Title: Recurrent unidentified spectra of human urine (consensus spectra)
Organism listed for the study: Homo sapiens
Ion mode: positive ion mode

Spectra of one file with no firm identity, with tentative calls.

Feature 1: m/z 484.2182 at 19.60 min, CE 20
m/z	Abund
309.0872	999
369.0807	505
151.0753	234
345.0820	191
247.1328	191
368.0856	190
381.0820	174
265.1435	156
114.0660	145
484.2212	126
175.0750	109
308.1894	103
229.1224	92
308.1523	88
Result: Ion formula C23H34NO10+; adduct and structure open. Another ion of the same compound would help confirm this.

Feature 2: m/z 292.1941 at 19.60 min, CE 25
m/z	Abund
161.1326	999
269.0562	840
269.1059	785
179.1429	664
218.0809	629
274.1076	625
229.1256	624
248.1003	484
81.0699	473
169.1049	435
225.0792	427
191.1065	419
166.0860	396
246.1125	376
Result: Small ions: 81.0699 C6H9+.

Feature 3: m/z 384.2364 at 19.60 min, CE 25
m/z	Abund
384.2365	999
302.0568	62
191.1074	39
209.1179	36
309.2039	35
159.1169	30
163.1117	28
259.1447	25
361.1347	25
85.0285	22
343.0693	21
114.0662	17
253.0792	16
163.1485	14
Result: Precursor loses C2H5NO2 to 309.2039. Small ions: 163.1485 C12H19+, 163.1117 C11H15O+, 159.1169 C12H15+, 114.0662 C4H8N3O+, 85.0285 C4H5O2+.

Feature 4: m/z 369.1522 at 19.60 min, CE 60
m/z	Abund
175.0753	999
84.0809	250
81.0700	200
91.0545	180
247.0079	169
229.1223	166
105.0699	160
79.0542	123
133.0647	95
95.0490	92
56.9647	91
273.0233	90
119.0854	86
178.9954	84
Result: Small ions: 133.0647 C9H9O+, 119.0854 C9H11+, 105.0699 C8H9+, 95.0490 C6H7O+, 91.0545 C7H7+, 84.0809 C5H10N+, 81.0700 C6H9+, 79.0542 C6H7+. Commonly read as 91.0545 (benzyl or tropylium), 84.0809 (lysine or pipecolate immonium), though other structures fit.

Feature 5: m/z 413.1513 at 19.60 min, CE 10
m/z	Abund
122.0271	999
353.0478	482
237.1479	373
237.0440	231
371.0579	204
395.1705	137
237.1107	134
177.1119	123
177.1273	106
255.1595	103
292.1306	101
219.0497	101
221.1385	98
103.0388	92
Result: Small ions: 103.0388 C4H7O3+.

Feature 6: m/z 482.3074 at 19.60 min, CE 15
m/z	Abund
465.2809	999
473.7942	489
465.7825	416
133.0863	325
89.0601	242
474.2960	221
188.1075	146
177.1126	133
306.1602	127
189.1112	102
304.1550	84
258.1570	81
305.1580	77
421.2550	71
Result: Precursor loses NH3 to 465.2809. Small ions: 133.0863 C6H13O3+, 89.0601 C4H9O2+. Commonly read as 133.0863 (polyethylene glycol unit), 89.0601 (polyethylene glycol unit), though other structures fit.

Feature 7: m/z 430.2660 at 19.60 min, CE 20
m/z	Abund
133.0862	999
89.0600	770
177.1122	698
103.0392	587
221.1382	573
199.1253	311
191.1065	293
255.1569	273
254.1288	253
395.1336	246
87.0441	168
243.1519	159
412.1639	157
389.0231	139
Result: C18H40NO10+; most likely C18H36O10 as [M+NH4]+. No structure assigned. This scan alone may not settle the call. (p = 0.80).
Peaks:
  m/z 87.0441 C4H7O2+
  m/z 89.0600 C4H9O2+
  m/z 103.0392 C4H7O3+
  m/z 133.0862 C6H13O3+
  m/z 177.1122 C8H17O4+
  m/z 191.1065 C12H15O2+
  m/z 221.1382 C10H21O5+

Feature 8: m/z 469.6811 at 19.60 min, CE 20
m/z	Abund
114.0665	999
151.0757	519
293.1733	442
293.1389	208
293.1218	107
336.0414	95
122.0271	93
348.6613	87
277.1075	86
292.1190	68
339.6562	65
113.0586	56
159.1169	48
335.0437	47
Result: Small ions: 151.0757 C9H11O2+, 114.0665 C4H8N3O+.

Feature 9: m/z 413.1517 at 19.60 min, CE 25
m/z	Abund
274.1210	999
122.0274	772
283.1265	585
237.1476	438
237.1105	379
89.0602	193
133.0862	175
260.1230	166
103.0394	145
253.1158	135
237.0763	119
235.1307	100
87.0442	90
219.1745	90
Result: Small ions: 133.0862 C6H13O3+, 103.0394 C4H7O3+, 89.0602 C4H9O2+, 87.0442 C4H7O2+. Commonly read as 133.0862 (polyethylene glycol unit), 89.0602 (polyethylene glycol unit), though other structures fit.

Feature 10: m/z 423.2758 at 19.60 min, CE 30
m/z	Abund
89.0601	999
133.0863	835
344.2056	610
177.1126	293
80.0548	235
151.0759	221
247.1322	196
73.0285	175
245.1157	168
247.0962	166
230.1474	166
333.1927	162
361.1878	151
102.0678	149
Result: Small ions: 151.0759 C9H11O2+, 133.0863 C6H13O3+, 89.0601 C4H9O2+, 73.0285 C3H5O2+. Commonly read as 133.0863 (polyethylene glycol unit), 89.0601 (polyethylene glycol unit), though other structures fit.

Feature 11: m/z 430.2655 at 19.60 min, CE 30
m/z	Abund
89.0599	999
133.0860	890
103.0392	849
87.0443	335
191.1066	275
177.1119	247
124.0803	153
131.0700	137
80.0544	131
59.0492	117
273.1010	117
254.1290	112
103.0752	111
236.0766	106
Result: C18H40NO10+; most likely C18H36O10 as [M+NH4]+. No structure assigned. (p = 0.81).
Possible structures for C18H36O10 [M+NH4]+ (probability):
  CCOC(=O)COCCOCCOCCOCCOCCOCCOCCO: 6%
  COC(=O)CCOCCOCCOCCOCCOCCOCCOCCO: 6%
  other: 88%
Peaks:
  m/z 59.0492 C3H7O+
  m/z 87.0443 C4H7O2+
  m/z 89.0599 C4H9O2+
  m/z 103.0392 C4H7O3+
  m/z 103.0752 C5H11O2+
  m/z 131.0700 C6H11O3+
  m/z 133.0860 C6H13O3+
  m/z 177.1119 C8H17O4+
  m/z 191.1066 C12H15O2+
  m/z 236.0766 C8H14NO7+ (C10H26O3 lost)

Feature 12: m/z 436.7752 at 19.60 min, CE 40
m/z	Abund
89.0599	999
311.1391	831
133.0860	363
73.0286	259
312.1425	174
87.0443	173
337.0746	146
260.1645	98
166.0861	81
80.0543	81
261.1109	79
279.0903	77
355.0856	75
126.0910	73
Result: Small ions: 133.0860 C6H13O3+, 89.0599 C4H9O2+, 87.0443 C4H7O2+, 73.0286 C3H5O2+. Commonly read as 133.0860 (polyethylene glycol unit), 89.0599 (polyethylene glycol unit), though other structures fit.

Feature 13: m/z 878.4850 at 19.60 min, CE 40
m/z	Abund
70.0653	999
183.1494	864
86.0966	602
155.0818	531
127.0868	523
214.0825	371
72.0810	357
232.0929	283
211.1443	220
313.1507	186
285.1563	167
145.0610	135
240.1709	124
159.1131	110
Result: Small ions: 159.1131 C7H15N2O2+, 155.0818 C7H11N2O2+, 145.0610 C5H9N2O3+, 127.0868 C6H11N2O+, 86.0966 C5H12N+, 72.0810 C4H10N+, 70.0653 C4H8N+. Commonly read as 86.0966 (leucine or isoleucine immonium), 70.0653 (proline immonium), though other structures fit.

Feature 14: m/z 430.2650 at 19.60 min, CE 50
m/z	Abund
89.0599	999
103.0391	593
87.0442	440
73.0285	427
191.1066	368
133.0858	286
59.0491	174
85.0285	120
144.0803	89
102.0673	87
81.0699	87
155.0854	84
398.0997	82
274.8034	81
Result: C18H40NO10+; most likely C18H36O10 as [M+NH4]+. No structure assigned. This scan alone may not settle the call. (p = 0.80).
Peaks:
  m/z 59.0491 C3H7O+
  m/z 73.0285 C3H5O2+
  m/z 81.0699 C6H9+
  m/z 85.0285 C4H5O2+
  m/z 87.0442 C4H7O2+
  m/z 89.0599 C4H9O2+
  m/z 103.0391 C4H7O3+
  m/z 133.0858 C6H13O3+
  m/z 155.0854 C12H11+
  m/z 191.1066 C12H15O2+

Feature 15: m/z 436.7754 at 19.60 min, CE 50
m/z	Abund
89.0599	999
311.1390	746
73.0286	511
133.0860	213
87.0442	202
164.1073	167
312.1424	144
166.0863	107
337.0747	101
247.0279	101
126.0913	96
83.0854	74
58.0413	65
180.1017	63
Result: Small ions: 164.1073 C10H14NO+, 133.0860 C6H13O3+, 126.0913 C7H12NO+, 89.0599 C4H9O2+, 87.0442 C4H7O2+, 83.0854 C6H11+, 73.0286 C3H5O2+. Commonly read as 133.0860 (polyethylene glycol unit), 89.0599 (polyethylene glycol unit), though other structures fit.

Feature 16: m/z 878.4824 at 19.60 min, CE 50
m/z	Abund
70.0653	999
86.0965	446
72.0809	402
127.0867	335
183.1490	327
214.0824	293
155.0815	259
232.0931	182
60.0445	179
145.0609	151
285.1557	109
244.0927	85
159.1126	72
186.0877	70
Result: Small ions: 159.1126 C7H15N2O2+, 155.0815 C7H11N2O2+, 145.0609 C5H9N2O3+, 127.0867 C6H11N2O+, 86.0965 C5H12N+, 72.0809 C4H10N+, 70.0653 C4H8N+, 60.0445 C2H6NO+. Commonly read as 86.0965 (leucine or isoleucine immonium), 70.0653 (proline immonium), though other structures fit.

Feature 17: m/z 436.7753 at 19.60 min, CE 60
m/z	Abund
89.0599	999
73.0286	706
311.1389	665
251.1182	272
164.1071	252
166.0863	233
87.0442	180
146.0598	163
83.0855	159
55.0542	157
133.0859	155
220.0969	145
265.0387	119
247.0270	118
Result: Small ions: 164.1071 C10H14NO+, 146.0598 C9H8NO+, 133.0859 C6H13O3+, 89.0599 C4H9O2+, 87.0442 C4H7O2+, 83.0855 C6H11+, 73.0286 C3H5O2+, 55.0542 C4H7+. Commonly read as 133.0859 (polyethylene glycol unit), 89.0599 (polyethylene glycol unit), though other structures fit.

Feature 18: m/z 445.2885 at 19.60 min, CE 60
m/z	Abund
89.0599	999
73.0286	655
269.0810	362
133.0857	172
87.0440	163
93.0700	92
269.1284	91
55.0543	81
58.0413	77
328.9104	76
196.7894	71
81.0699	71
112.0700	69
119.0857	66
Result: Small ions: 133.0857 C6H13O3+, 119.0857 C9H11+, 93.0700 C7H9+, 89.0599 C4H9O2+, 87.0440 C4H7O2+, 81.0699 C6H9+, 73.0286 C3H5O2+, 55.0543 C4H7+. Commonly read as 133.0857 (polyethylene glycol unit), 89.0599 (polyethylene glycol unit), though other structures fit.

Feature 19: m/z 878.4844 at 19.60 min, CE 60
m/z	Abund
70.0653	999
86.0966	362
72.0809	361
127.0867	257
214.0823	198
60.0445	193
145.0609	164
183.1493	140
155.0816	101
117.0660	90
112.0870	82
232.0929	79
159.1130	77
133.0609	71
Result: Small ions: 159.1130 C7H15N2O2+, 155.0816 C7H11N2O2+, 145.0609 C5H9N2O3+, 127.0867 C6H11N2O+, 117.0660 C4H9N2O2+, 112.0870 C5H10N3+, 86.0966 C5H12N+, 72.0809 C4H10N+, 70.0653 C4H8N+, 60.0445 C2H6NO+. Commonly read as 86.0966 (leucine or isoleucine immonium), 70.0653 (proline immonium), though other structures fit.

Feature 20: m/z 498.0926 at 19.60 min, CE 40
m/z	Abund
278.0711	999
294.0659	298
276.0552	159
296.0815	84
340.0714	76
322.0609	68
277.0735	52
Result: Tentative formulas, best first: C22H22NNaO9P+, score 0.14.

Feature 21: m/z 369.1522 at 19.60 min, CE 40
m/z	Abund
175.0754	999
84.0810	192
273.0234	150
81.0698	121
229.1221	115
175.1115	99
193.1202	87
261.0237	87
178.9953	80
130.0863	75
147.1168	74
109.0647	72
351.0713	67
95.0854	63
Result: Small ions: 147.1168 C11H15+, 130.0863 C6H12NO2+, 109.0647 C7H9O+, 95.0854 C7H11+, 84.0810 C5H10N+, 81.0698 C6H9+. Commonly read as 84.0810 (lysine or pipecolate immonium), though other structures fit.

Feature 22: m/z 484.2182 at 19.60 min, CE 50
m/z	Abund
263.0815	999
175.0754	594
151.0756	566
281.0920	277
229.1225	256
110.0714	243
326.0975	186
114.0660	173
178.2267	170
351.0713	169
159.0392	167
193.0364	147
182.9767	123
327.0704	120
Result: Ion formula C23H34NO10+; adduct and structure open. Another ion of the same compound would help confirm this.

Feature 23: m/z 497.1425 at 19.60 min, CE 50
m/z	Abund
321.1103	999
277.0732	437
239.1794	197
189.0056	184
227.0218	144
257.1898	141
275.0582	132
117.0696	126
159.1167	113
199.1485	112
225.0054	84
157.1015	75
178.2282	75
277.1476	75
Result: Tentative composition C24H26NaO10+. (p = 0.78).
Peaks:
  m/z 117.0696 C9H9+
  m/z 157.1015 C12H13+
  m/z 159.1167 C12H15+
  m/z 199.1485 C15H19+
  m/z 239.1794 C18H23+
  m/z 321.1103 C18H18NaO4+ (C6H8O6 lost)

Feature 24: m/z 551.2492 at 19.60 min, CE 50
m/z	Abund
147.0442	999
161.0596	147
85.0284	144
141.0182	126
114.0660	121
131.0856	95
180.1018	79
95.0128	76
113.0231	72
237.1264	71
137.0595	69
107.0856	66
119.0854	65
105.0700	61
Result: Tentative composition C28H39O11+. (p = 0.90).
Peaks:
  m/z 85.0284 C4H5O2+
  m/z 95.0128 C5H3O2+
  m/z 105.0700 C8H9+
  m/z 107.0856 C8H11+
  m/z 113.0231 C5H5O3+
  m/z 119.0854 C9H11+
  m/z 131.0856 C10H11+
  m/z 137.0595 C8H9O2+
  m/z 141.0182 C6H5O4+
  m/z 147.0442 C9H7O2+
  m/z 161.0596 C10H9O2+

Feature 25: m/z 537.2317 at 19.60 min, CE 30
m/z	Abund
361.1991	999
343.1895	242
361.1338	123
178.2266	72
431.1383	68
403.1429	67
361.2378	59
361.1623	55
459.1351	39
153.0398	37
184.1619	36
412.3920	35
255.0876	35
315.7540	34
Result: Tentative composition C25H38NaO11+. (p = 0.68).
Peaks:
  m/z 343.1895 C19H28NaO4+ (C6H10O7 lost)
  m/z 361.1623 C18H26NaO6+ (C7H12O5 lost)
  m/z 361.1991 C19H30NaO5+ (C6H8O6 lost)
  m/z 361.2378 C22H33O4+ (C3H5NaO7 lost)

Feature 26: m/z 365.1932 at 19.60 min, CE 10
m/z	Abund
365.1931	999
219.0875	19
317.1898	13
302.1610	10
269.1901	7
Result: C16H33N2O3S2+; most likely C16H32N2O3S2 as [M+H]+. No structure assigned. This scan alone may not settle the call. (p = 0.72).
Possible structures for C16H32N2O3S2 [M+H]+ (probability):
  CSCCC(CCCCC(=O)NCCCCC(N)C(=O)O)SC (in silico): 13%
  other: 87%
Peaks:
  m/z 219.0875 C10H19OS2+ (C6H14N2O2 lost)
  m/z 302.1610 C15H28NOS2+ (CH5NO2 lost)
  m/z 317.1898 C15H29N2O3S+ (CH4S lost)
  m/z 365.1931 precursor

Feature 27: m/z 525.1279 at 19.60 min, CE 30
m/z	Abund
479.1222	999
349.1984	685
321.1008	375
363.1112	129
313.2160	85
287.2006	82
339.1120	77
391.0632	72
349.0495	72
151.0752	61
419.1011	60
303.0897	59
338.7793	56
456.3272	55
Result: Precursor loses CH2O2 to 479.1222.

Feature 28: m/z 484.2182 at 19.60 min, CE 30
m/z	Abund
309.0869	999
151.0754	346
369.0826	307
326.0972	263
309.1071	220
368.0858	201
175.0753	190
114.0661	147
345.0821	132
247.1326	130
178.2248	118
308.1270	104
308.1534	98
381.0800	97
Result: Ion formula C23H34NO10+; adduct and structure open. Another ion of the same compound would help confirm this.

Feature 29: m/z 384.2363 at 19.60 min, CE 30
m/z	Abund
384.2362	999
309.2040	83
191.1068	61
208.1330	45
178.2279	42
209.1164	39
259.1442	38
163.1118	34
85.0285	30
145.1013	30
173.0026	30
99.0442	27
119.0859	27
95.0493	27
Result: Precursor loses C2H5NO2 to 309.2040. Small ions: 163.1118 C11H15O+, 145.1013 C11H13+, 119.0859 C9H11+, 99.0442 C5H7O2+, 95.0493 C6H7O+, 85.0285 C4H5O2+.
